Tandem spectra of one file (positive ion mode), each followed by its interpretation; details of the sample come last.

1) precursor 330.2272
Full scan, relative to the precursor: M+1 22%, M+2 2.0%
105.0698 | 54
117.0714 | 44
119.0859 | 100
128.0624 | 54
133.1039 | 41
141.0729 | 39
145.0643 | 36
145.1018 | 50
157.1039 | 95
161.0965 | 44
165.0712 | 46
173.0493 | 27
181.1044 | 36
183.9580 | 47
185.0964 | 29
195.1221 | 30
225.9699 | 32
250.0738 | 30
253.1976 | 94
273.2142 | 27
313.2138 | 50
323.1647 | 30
Best ion formula, uncertain: C17H32NO5+. A better scan would help confirm this. Some main peaks are unassigned, so the spectrum may be mixed. Elutes at 5.7 min. Collision energy 15.

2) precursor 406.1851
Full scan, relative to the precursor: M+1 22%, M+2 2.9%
105.0708 | 9 = C8H9+
123.0450 | 9 = C7H7O2+
133.1011 | 11 = C10H13+
135.0811 | 8 = C9H11O+
147.0470 | 9
161.0611 | 20 = C10H9O2+
174.1409 | 12
187.0886 | 10
189.0544 | 100 = C11H9O3+
190.0595 | 9
199.0919 | 9
204.0787 | 8
231.0980 | 8
231.1348 | 57
233.1140 | 37
233.1480 | 10
238.1676 | 9
259.0013 | 9
274.1436 | 74 = C16H20NO3+ (C5H8O4 lost)
275.1455 | 30
286.7898 | 11
406.1817 | 19 = C21H28NO7+ precursor
Best ion formula, uncertain: C21H28NO7+. Elutes at 5.5 min. Collision energy 15.

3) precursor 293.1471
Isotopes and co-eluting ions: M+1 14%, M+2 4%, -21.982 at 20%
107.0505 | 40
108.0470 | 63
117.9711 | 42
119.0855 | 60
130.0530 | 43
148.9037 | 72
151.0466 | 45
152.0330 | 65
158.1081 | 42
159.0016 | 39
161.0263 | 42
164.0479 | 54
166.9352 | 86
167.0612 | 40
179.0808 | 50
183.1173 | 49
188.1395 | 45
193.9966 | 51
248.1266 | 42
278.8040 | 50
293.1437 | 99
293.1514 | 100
The ion is C13H22N2NaO4+. A better scan would help confirm this. Elutes at 5.7 min. Collision energy 15.

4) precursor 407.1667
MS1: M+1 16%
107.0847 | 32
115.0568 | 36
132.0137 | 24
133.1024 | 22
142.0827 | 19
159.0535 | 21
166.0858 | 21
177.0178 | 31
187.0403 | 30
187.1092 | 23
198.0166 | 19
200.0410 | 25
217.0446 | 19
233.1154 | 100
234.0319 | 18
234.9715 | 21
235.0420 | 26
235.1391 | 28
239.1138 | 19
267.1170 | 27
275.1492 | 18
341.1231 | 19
Small ions: 133.1024 C10H13+. Elutes at 5.6 min. Collision energy 15.

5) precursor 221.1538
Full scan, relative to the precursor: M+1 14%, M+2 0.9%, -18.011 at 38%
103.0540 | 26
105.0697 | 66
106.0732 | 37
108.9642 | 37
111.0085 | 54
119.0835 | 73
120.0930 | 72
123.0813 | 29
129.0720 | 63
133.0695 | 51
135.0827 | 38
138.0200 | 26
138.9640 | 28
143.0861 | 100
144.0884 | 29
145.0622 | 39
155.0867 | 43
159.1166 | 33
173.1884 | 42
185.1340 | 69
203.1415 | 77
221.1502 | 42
The ion is C14H21O2+. Some main peaks are unassigned, so the spectrum may be mixed. Elutes at 5.5 min. Collision energy 15.

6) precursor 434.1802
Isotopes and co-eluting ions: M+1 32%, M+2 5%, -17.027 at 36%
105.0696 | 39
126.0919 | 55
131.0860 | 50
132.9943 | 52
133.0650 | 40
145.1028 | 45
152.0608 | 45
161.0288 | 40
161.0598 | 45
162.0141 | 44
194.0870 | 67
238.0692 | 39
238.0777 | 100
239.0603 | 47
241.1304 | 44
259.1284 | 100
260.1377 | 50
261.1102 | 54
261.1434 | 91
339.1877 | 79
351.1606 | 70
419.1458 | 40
Best ion formula, uncertain: C22H28NO8+. Another ion of the same compound would help confirm this. Elutes at 5.7 min. Collision energy 15.

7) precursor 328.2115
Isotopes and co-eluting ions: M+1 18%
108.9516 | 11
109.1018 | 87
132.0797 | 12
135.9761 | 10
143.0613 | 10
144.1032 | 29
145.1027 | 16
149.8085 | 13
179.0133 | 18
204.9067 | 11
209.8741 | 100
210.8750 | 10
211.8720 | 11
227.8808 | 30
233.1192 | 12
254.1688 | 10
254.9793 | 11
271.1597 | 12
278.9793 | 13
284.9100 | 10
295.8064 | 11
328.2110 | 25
The ion is C17H30NO5+. Another ion of the same compound would help confirm this. Some main peaks are unassigned, so the spectrum may be mixed. Elutes at 5.6 min. Collision energy 15.

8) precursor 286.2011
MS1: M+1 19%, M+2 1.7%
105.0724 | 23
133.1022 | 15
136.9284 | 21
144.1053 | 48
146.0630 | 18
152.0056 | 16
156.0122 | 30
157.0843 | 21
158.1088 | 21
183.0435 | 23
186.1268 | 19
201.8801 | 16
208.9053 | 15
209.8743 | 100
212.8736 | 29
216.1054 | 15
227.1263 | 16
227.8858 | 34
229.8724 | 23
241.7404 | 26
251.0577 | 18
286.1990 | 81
Best ion formula, uncertain: C15H28NO4+. A better scan would help confirm this. Some main peaks are unassigned, so the spectrum may be mixed. Elutes at 5.5 min. Collision energy 15.

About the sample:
Acquired on: Waters SYNAPT G2-S
